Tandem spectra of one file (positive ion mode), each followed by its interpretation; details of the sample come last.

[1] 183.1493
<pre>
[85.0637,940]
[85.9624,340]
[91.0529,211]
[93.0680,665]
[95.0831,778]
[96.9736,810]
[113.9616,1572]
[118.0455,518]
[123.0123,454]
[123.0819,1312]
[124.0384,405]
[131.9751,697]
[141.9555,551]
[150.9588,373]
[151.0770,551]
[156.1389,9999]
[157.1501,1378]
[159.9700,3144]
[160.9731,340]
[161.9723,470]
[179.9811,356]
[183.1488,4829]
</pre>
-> Likely formula C10H18N2O ([M+H]+, ion C10H19N2O+). This scan alone may not settle the call. It comes off at 256 s.

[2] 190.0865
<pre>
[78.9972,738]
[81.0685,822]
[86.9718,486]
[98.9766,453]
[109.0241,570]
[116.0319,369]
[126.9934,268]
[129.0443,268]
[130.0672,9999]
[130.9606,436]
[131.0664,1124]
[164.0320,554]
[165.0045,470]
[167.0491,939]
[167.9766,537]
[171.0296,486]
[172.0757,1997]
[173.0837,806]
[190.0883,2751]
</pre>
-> Likely formula C11H11NO2 ([M+H]+, ion C11H12NO2+). Some main peaks are unassigned, so the spectrum may be mixed. It comes off at 256 s.

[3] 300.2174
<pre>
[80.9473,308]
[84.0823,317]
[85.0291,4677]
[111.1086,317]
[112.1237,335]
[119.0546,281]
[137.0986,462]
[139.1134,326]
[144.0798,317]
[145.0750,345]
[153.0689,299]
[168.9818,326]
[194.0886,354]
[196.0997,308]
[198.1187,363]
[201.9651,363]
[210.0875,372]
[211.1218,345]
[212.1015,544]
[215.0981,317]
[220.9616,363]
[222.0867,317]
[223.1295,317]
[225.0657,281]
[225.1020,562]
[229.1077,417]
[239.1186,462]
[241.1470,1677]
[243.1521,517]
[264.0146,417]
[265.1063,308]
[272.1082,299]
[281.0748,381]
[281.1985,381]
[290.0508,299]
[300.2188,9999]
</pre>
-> Tentative composition C16H30NO4+. Class: Fatty Acyls. It comes off at 257 s.

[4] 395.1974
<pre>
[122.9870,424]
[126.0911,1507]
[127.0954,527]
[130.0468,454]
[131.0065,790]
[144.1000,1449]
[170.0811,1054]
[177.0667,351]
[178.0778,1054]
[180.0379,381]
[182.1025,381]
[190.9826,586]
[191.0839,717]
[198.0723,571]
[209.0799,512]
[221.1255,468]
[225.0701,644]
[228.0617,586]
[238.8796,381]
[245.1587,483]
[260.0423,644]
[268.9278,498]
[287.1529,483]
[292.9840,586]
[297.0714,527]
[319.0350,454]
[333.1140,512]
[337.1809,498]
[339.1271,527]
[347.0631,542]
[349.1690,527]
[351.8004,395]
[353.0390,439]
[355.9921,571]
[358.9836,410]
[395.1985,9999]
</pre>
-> Tentative composition C23H27N2O4+. It comes off at 257 s.

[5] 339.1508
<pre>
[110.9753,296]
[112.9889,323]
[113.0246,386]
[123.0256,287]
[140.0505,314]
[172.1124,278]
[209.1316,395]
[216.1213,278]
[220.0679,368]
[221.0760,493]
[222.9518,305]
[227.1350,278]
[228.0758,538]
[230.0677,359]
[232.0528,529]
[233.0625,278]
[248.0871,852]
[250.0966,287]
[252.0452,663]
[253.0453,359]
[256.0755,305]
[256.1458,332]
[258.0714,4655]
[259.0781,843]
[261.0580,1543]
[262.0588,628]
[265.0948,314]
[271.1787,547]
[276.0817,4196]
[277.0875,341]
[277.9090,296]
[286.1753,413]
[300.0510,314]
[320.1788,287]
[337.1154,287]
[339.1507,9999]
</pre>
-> Tentative composition C20H20FN2O2+. It comes off at 257 s.
Chance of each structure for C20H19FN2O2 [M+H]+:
CN(C)CCCC1(c2ccc(F)cc2)OC(=O)c2cc(C#N)ccc21: 0.54
other: 0.46

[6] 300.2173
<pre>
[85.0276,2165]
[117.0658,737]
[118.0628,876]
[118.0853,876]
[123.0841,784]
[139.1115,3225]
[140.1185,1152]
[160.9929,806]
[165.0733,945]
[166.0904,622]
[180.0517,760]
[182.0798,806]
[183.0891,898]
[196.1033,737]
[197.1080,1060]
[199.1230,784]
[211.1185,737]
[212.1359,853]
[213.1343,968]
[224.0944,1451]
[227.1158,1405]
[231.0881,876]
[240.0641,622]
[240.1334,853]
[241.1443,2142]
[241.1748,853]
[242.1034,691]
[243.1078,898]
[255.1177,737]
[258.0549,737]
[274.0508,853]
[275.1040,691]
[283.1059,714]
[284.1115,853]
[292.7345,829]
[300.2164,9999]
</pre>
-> Tentative composition C16H30NO4+. It comes off at 258 s.

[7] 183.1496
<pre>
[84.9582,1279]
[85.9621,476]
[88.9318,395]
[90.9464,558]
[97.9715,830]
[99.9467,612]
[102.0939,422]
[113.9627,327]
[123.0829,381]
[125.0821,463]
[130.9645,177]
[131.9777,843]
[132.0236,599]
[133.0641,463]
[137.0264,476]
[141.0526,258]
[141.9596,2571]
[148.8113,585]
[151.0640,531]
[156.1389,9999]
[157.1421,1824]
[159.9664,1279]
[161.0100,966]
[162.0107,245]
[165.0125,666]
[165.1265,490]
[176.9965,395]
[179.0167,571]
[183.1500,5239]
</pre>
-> Likely formula C10H18N2O ([M+H]+, ion C10H19N2O+). This scan alone may not settle the call. It comes off at 259 s.

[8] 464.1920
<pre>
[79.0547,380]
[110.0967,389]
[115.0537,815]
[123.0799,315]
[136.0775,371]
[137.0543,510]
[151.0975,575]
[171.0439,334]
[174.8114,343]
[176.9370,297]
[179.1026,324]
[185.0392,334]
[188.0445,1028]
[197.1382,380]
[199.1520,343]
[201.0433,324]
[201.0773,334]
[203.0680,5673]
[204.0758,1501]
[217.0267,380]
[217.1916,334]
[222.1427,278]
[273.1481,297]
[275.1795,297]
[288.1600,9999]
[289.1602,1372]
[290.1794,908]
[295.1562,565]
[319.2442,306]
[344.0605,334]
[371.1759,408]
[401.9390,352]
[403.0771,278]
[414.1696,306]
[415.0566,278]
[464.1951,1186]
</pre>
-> Tentative composition C23H30NO9+. This scan alone may not settle the call. It comes off at 259 s.

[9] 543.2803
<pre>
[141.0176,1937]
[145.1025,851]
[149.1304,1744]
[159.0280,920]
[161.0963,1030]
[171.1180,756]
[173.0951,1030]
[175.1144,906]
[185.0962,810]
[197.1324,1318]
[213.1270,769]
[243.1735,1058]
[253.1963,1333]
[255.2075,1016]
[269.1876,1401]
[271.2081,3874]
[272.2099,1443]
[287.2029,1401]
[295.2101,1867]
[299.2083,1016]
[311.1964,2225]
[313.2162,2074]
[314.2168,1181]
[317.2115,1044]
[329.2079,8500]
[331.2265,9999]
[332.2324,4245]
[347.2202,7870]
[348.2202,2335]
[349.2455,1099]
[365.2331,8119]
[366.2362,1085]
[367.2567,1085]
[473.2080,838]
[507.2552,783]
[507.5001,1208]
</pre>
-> Ion formula C27H43O11+; adduct and structure open. This scan alone may not settle the call. It comes off at 260 s.

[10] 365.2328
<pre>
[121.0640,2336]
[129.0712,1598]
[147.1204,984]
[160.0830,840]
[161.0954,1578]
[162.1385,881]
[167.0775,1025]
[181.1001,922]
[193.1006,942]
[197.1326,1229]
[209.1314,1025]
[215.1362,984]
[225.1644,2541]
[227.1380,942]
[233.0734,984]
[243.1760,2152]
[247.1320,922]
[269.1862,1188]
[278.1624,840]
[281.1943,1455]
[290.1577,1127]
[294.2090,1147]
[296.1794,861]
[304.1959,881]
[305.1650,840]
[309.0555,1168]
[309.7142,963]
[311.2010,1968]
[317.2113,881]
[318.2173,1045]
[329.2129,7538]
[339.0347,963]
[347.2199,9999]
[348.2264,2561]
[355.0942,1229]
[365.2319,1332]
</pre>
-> Ion formula C21H33O5+; adduct and structure open. It comes off at 261 s.

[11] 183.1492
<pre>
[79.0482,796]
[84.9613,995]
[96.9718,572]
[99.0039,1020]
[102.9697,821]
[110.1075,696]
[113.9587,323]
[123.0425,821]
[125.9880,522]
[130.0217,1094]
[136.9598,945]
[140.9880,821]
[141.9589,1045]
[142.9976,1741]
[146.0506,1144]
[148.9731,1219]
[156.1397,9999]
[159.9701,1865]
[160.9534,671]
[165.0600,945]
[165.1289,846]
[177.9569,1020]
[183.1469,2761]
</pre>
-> Ion formula C10H19N2O+; adduct and structure open. This scan alone may not settle the call. It comes off at 262 s.

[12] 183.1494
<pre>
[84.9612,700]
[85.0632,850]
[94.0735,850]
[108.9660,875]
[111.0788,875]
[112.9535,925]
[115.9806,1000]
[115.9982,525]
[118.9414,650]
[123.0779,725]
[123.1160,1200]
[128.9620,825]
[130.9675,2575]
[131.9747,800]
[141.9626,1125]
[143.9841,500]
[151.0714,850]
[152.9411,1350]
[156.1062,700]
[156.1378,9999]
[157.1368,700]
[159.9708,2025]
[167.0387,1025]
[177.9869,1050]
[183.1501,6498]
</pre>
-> Likely formula C10H18N2O ([M+H]+, ion C10H19N2O+). This scan alone may not settle the call. It comes off at 265 s.

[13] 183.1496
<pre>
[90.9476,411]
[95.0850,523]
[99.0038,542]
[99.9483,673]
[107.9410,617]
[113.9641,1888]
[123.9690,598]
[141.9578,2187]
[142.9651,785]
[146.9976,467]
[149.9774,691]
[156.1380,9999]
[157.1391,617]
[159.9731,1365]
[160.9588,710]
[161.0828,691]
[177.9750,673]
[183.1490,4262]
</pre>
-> Likely formula C10H18N2O ([M+H]+, ion C10H19N2O+). It comes off at 266 s.

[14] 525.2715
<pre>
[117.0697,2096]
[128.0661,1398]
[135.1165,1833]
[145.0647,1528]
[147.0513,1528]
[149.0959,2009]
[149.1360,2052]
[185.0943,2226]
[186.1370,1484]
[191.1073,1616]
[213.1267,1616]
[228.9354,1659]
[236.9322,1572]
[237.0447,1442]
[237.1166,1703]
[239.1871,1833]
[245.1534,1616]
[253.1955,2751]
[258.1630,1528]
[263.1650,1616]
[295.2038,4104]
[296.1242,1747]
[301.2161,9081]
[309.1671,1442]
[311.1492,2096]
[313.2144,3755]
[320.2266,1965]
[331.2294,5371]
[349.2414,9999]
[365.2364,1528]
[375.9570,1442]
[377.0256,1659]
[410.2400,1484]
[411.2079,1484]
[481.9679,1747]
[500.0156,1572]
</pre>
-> Tentative composition C27H41O10+. This scan alone may not settle the call. It comes off at 266 s.

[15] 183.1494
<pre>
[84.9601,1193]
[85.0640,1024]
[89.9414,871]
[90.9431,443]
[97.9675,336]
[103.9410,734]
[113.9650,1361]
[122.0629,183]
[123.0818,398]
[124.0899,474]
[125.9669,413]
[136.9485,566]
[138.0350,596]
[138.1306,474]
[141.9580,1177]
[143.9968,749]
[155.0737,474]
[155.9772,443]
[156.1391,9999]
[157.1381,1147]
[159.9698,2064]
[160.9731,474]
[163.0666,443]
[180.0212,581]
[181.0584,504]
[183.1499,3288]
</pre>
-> Tentative composition C10H19N2O+. It comes off at 267 s.

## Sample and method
Organism or sample type: Homo sapiens
Mass spectrometer: maXis 4G
Preparation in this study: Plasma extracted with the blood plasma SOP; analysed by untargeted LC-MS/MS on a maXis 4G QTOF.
Material: blood plasma
Clinical group: healthy
Dataset: Nobel twin study blood plasma
